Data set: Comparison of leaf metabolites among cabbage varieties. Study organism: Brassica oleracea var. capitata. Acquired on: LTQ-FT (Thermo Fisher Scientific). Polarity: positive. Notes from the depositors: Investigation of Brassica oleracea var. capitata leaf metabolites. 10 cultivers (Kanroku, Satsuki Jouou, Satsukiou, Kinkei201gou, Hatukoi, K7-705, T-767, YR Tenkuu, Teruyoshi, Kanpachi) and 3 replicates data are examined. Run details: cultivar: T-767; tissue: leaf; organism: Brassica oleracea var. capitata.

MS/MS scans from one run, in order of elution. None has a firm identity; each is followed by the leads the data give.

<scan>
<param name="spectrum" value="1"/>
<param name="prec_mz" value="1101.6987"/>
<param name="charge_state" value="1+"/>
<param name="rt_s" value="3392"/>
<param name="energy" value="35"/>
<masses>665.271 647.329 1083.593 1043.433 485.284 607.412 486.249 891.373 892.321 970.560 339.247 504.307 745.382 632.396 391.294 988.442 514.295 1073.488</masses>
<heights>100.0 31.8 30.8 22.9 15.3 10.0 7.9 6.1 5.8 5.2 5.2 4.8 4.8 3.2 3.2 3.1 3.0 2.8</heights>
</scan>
Tentatively Aureobasidin A, CCC(C)C1NC(=O)C2CCCN2C(=O)C(Cc2ccccc2)N(C)C(=O)C(Cc2ccccc2)NC(=O)C(C(C)C)N(C)C(=O)C(C(C)CC)OC(=O)C(C(C)(C)O)N(C)C(=O)C(CC(C)C)NC(=O)C(C(C)C)N(C)C1=O or a related isomer (C60H92N8O11, [M+H]+). This scan alone may not settle the call.
Possible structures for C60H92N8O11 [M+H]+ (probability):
- Aureobasidin A, CCC(C)C1NC(=O)C2CCCN2C(=O)C(Cc2ccccc2)N(C)C(=O)C(Cc2ccccc2)NC(=O)C(C(C)C)N(C)C(=O)C(C(C)CC)OC(=O)C(C(C)(C)O)N(C)C(=O)C(CC(C)C)NC(=O)C(C(C)C)N(C)C1=O: 0.52
- CCC(C)C1OC(=O)C(C(C)(C)O)N(C)C(=O)C(CC(C)C)NC(=O)C(C(C)C)N(C)C(=O)C(CC(C)C)NC(=O)C2CCCN2C(=O)C(Cc2ccccc2)N(C)C(=O)C(Cc2ccccc2)NC(=O)C(C(C)C)N(C)C1=O: 0.11
- CCC(C)C1NC(=O)C2CCCN2C(=O)C(Cc2ccccc2)N(C)C(=O)C(Cc2ccccc2)NC(=O)C(C(C)C)N(C)C(=O)C(C(C)CC)OC(=O)C(C(O)CC)N(C)C(=O)C(CC(C)C)NC(=O)C(C(C)C)N(C)C1=O: 0.03
- CCC(C)C1NC(=O)C2CCCN2C(=O)C(Cc2ccccc2)N(C)C(=O)C(Cc2ccccc2)NC(=O)C(C(C)C)N(C)C(=O)C(C(C)CC)OC(=O)C(C(C)CO)N(C)C(=O)C(CC(C)C)NC(=O)C(C(C)C)N(C)C1=O: 0.03
- none of these: 0.31

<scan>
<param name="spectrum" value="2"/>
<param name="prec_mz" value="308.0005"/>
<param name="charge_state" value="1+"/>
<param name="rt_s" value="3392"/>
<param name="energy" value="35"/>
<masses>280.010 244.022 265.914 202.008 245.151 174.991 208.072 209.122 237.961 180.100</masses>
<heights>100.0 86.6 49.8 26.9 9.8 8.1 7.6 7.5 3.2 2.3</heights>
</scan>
Reads as inorganic or metal-containing ion. This scan alone may not settle the call.

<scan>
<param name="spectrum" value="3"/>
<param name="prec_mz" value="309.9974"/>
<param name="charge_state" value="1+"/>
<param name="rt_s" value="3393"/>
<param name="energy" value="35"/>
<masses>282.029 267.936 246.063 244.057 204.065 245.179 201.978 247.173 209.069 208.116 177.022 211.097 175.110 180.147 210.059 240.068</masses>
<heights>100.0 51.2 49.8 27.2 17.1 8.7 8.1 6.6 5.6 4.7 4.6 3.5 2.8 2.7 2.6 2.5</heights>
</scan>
Reads as inorganic or metal-containing ion. This scan alone may not settle the call.

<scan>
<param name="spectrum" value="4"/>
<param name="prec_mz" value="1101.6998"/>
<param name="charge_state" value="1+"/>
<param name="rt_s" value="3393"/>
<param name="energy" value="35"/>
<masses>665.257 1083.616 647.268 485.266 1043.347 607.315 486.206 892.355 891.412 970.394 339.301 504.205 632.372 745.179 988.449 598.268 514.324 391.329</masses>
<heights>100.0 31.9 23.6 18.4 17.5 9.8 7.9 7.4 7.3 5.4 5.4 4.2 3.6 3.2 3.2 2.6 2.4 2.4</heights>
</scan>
Tentatively Aureobasidin A, CCC(C)C1NC(=O)C2CCCN2C(=O)C(Cc2ccccc2)N(C)C(=O)C(Cc2ccccc2)NC(=O)C(C(C)C)N(C)C(=O)C(C(C)CC)OC(=O)C(C(C)(C)O)N(C)C(=O)C(CC(C)C)NC(=O)C(C(C)C)N(C)C1=O or a related isomer (C60H92N8O11, [M+H]+). This scan alone may not settle the call.
Possible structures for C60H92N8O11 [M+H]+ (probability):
- Aureobasidin A, CCC(C)C1NC(=O)C2CCCN2C(=O)C(Cc2ccccc2)N(C)C(=O)C(Cc2ccccc2)NC(=O)C(C(C)C)N(C)C(=O)C(C(C)CC)OC(=O)C(C(C)(C)O)N(C)C(=O)C(CC(C)C)NC(=O)C(C(C)C)N(C)C1=O: 0.52
- CCC(C)C1OC(=O)C(C(C)(C)O)N(C)C(=O)C(CC(C)C)NC(=O)C(C(C)C)N(C)C(=O)C(CC(C)C)NC(=O)C2CCCN2C(=O)C(Cc2ccccc2)N(C)C(=O)C(Cc2ccccc2)NC(=O)C(C(C)C)N(C)C1=O: 0.11
- CCC(C)C1NC(=O)C2CCCN2C(=O)C(Cc2ccccc2)N(C)C(=O)C(Cc2ccccc2)NC(=O)C(C(C)C)N(C)C(=O)C(C(C)CC)OC(=O)C(C(O)CC)N(C)C(=O)C(CC(C)C)NC(=O)C(C(C)C)N(C)C1=O: 0.03
- CCC(C)C1NC(=O)C2CCCN2C(=O)C(Cc2ccccc2)N(C)C(=O)C(Cc2ccccc2)NC(=O)C(C(C)C)N(C)C(=O)C(C(C)CC)OC(=O)C(C(C)CO)N(C)C(=O)C(CC(C)C)NC(=O)C(C(C)C)N(C)C1=O: 0.03
- none of these: 0.31
Peak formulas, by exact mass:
- 665.257 C32H37N6O10+

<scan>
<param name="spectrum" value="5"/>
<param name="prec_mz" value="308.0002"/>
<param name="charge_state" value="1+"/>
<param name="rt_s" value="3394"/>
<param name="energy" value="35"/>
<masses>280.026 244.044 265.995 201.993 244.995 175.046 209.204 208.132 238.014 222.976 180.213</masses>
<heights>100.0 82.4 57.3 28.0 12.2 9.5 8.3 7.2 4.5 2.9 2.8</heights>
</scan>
Reads as inorganic or metal-containing ion. This scan alone may not settle the call.

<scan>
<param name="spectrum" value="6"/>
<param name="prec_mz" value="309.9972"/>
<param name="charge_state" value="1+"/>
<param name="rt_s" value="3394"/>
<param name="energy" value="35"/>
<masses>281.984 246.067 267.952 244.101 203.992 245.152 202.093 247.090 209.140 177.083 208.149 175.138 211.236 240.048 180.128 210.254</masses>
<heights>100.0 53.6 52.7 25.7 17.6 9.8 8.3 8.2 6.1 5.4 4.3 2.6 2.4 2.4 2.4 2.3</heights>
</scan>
Reads as inorganic or metal-containing ion. This scan alone may not settle the call.

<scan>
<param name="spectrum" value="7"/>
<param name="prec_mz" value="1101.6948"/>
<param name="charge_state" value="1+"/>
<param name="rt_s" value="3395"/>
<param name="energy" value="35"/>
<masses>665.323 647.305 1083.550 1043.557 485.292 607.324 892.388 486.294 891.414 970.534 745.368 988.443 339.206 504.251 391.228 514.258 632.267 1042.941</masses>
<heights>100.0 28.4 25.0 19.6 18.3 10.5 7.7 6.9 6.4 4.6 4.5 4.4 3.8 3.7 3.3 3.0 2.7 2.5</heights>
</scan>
Tentatively Aureobasidin A, CCC(C)C1NC(=O)C2CCCN2C(=O)C(Cc2ccccc2)N(C)C(=O)C(Cc2ccccc2)NC(=O)C(C(C)C)N(C)C(=O)C(C(C)CC)OC(=O)C(C(C)(C)O)N(C)C(=O)C(CC(C)C)NC(=O)C(C(C)C)N(C)C1=O or a related isomer (C60H92N8O11, [M+H]+). Class: Peptidomimetics. This scan alone may not settle the call.
Possible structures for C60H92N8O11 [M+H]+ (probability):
- Aureobasidin A, CCC(C)C1NC(=O)C2CCCN2C(=O)C(Cc2ccccc2)N(C)C(=O)C(Cc2ccccc2)NC(=O)C(C(C)C)N(C)C(=O)C(C(C)CC)OC(=O)C(C(C)(C)O)N(C)C(=O)C(CC(C)C)NC(=O)C(C(C)C)N(C)C1=O: 0.52
- CCC(C)C1OC(=O)C(C(C)(C)O)N(C)C(=O)C(CC(C)C)NC(=O)C(C(C)C)N(C)C(=O)C(CC(C)C)NC(=O)C2CCCN2C(=O)C(Cc2ccccc2)N(C)C(=O)C(Cc2ccccc2)NC(=O)C(C(C)C)N(C)C1=O: 0.09
- CCC(C)C1N=C(O)C2CCCN2C(=O)C(C(O)c2ccccc2)N(C)C(=O)C(Cc2ccccc2)N=C(O)C(C(C)C)N(C)C(=O)C(C(C)CC)OC(=O)C(C(C)C)N(C)C(=O)C(CC(C)C)N=C(O)C(C(C)C)N(C)C1=O: 0.06
- CCC(C)C1NC(=O)C2CCCN2C(=O)C(Cc2ccccc2)N(C)C(=O)C(Cc2ccccc2)NC(=O)C(C(C)C)N(C)C(=O)C(C(C)CC)OC(=O)C(C(O)CC)N(C)C(=O)C(CC(C)C)NC(=O)C(C(C)C)N(C)C1=O: 0.05
- CCC(C)C1NC(=O)C2CCCN2C(=O)C(Cc2ccccc2)N(C)C(=O)C(Cc2ccccc2)NC(=O)C(C(C)C)N(C)C(=O)C(C(C)CC)OC(=O)C(C(C)CO)N(C)C(=O)C(CC(C)C)NC(=O)C(C(C)C)N(C)C1=O: 0.04
- none of these: 0.24

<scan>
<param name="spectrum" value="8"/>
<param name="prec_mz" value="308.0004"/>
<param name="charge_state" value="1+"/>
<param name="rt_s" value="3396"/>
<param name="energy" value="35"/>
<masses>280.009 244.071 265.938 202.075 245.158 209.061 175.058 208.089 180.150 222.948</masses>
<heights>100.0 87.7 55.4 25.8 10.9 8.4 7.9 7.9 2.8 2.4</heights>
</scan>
Reads as inorganic or metal-containing ion. This scan alone may not settle the call.

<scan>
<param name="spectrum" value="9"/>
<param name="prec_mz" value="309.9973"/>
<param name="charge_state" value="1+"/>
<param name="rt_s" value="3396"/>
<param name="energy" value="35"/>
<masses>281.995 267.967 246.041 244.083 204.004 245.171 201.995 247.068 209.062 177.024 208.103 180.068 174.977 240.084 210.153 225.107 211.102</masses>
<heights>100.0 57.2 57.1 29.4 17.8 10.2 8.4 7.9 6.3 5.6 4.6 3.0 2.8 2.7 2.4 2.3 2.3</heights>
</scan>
Reads as inorganic or metal-containing ion. This scan alone may not settle the call.

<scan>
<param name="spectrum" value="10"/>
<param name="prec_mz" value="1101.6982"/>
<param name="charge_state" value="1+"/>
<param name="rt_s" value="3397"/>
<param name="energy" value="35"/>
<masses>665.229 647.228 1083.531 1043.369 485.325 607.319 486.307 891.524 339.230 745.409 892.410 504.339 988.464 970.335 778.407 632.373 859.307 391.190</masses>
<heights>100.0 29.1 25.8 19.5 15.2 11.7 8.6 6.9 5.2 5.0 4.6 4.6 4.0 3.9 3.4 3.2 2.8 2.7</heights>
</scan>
Tentatively Aureobasidin A, CCC(C)C1NC(=O)C2CCCN2C(=O)C(Cc2ccccc2)N(C)C(=O)C(Cc2ccccc2)NC(=O)C(C(C)C)N(C)C(=O)C(C(C)CC)OC(=O)C(C(C)(C)O)N(C)C(=O)C(CC(C)C)NC(=O)C(C(C)C)N(C)C1=O or a related isomer (C60H92N8O11, [M+H]+). Class: Peptidomimetics. This scan alone may not settle the call.
Possible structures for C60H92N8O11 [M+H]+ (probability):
- Aureobasidin A, CCC(C)C1NC(=O)C2CCCN2C(=O)C(Cc2ccccc2)N(C)C(=O)C(Cc2ccccc2)NC(=O)C(C(C)C)N(C)C(=O)C(C(C)CC)OC(=O)C(C(C)(C)O)N(C)C(=O)C(CC(C)C)NC(=O)C(C(C)C)N(C)C1=O: 0.52
- CCC(C)C1OC(=O)C(C(C)(C)O)N(C)C(=O)C(CC(C)C)NC(=O)C(C(C)C)N(C)C(=O)C(CC(C)C)NC(=O)C2CCCN2C(=O)C(Cc2ccccc2)N(C)C(=O)C(Cc2ccccc2)NC(=O)C(C(C)C)N(C)C1=O: 0.09
- CCC(C)C1N=C(O)C2CCCN2C(=O)C(C(O)c2ccccc2)N(C)C(=O)C(Cc2ccccc2)N=C(O)C(C(C)C)N(C)C(=O)C(C(C)CC)OC(=O)C(C(C)C)N(C)C(=O)C(CC(C)C)N=C(O)C(C(C)C)N(C)C1=O: 0.06
- CCC(C)C1NC(=O)C2CCCN2C(=O)C(Cc2ccccc2)N(C)C(=O)C(Cc2ccccc2)NC(=O)C(C(C)C)N(C)C(=O)C(C(C)CC)OC(=O)C(C(O)CC)N(C)C(=O)C(CC(C)C)NC(=O)C(C(C)C)N(C)C1=O: 0.05
- CCC(C)C1NC(=O)C2CCCN2C(=O)C(Cc2ccccc2)N(C)C(=O)C(Cc2ccccc2)NC(=O)C(C(C)C)N(C)C(=O)C(C(C)CC)OC(=O)C(C(C)CO)N(C)C(=O)C(CC(C)C)NC(=O)C(C(C)C)N(C)C1=O: 0.04
- none of these: 0.24
Peak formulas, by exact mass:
- 665.229 C30H33N8O10+
- 891.524 C48H71N6O10+

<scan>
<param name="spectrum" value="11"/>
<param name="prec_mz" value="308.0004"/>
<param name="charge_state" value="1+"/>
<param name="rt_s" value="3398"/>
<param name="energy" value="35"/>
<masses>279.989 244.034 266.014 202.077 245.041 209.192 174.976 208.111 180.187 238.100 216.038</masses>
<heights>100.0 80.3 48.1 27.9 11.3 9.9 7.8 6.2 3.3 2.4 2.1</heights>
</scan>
Reads as inorganic or metal-containing ion. This scan alone may not settle the call.

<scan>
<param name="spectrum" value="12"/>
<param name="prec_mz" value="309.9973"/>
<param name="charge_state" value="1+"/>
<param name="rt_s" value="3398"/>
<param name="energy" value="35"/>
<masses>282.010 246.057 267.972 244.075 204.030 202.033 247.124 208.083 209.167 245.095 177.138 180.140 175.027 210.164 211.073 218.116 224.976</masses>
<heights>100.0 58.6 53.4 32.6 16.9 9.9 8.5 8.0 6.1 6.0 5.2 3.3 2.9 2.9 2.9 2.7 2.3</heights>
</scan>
Reads as inorganic or metal-containing ion. This scan alone may not settle the call.

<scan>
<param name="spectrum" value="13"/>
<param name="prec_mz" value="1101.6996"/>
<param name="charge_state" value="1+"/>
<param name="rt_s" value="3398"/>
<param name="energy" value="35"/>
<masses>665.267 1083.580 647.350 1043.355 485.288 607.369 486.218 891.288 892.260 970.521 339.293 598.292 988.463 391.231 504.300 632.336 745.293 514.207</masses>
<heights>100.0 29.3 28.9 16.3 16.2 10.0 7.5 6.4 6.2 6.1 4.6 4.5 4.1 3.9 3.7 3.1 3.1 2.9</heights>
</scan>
Tentatively Aureobasidin A, CCC(C)C1NC(=O)C2CCCN2C(=O)C(Cc2ccccc2)N(C)C(=O)C(Cc2ccccc2)NC(=O)C(C(C)C)N(C)C(=O)C(C(C)CC)OC(=O)C(C(C)(C)O)N(C)C(=O)C(CC(C)C)NC(=O)C(C(C)C)N(C)C1=O or a related isomer (C60H92N8O11, [M+H]+). This scan alone may not settle the call.
Possible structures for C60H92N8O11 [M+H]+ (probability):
- Aureobasidin A, CCC(C)C1NC(=O)C2CCCN2C(=O)C(Cc2ccccc2)N(C)C(=O)C(Cc2ccccc2)NC(=O)C(C(C)C)N(C)C(=O)C(C(C)CC)OC(=O)C(C(C)(C)O)N(C)C(=O)C(CC(C)C)NC(=O)C(C(C)C)N(C)C1=O: 0.52
- CCC(C)C1OC(=O)C(C(C)(C)O)N(C)C(=O)C(CC(C)C)NC(=O)C(C(C)C)N(C)C(=O)C(CC(C)C)NC(=O)C2CCCN2C(=O)C(Cc2ccccc2)N(C)C(=O)C(Cc2ccccc2)NC(=O)C(C(C)C)N(C)C1=O: 0.08
- none of these: 0.40

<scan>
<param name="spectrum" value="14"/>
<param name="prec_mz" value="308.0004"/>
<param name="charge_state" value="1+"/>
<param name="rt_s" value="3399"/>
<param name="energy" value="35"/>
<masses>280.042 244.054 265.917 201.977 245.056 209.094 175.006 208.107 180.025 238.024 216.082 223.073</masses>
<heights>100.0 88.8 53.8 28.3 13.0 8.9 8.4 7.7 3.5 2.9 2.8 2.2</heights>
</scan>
Reads as inorganic or metal-containing ion. This scan alone may not settle the call.

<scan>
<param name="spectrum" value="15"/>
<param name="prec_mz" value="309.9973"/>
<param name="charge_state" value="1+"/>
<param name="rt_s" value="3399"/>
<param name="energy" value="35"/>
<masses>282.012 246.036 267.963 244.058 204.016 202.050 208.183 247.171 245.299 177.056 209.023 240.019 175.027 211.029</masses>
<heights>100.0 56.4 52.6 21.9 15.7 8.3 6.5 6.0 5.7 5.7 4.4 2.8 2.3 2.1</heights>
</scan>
Reads as inorganic or metal-containing ion. This scan alone may not settle the call.
